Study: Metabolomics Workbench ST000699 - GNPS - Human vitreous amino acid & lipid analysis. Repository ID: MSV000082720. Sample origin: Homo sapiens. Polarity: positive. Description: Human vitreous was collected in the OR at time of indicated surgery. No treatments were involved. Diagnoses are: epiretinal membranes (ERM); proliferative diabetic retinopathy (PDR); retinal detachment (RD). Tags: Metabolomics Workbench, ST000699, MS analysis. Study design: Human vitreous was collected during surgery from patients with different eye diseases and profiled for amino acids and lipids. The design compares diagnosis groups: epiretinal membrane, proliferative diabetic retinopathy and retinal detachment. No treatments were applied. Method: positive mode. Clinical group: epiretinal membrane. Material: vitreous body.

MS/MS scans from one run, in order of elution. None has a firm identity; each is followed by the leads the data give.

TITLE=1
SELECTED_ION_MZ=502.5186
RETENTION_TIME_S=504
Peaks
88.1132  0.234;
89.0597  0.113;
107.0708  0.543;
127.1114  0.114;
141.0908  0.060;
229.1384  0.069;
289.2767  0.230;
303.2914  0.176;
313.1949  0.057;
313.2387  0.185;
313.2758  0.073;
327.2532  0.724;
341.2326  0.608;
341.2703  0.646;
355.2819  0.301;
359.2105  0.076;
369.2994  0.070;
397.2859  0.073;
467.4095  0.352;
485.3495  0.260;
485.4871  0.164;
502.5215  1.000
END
Ion formula probably C31H68NO3+.

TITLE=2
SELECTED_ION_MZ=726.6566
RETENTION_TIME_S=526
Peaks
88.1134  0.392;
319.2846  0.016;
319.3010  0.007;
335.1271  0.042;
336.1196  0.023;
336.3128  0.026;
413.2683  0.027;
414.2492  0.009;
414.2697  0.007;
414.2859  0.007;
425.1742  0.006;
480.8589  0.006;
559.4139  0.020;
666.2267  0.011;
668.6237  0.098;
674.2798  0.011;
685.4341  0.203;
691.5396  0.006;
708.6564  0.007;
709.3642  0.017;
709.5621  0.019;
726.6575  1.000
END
Ion formula probably C44H88NO6+. This scan alone may not settle the call. Estimated probability 0.76.
Peaks:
  726.6575 C44H88NO6+ precursor
  668.6237 C41H82NO5+ (C3H6O lost)
  319.2846 C18H39O4+

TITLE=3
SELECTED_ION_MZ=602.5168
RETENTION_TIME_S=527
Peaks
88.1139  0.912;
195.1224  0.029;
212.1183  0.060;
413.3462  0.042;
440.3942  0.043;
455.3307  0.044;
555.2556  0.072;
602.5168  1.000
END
Ion formula probably C35H70NO6+. What was isolated is the M+2 isotope of that ion.
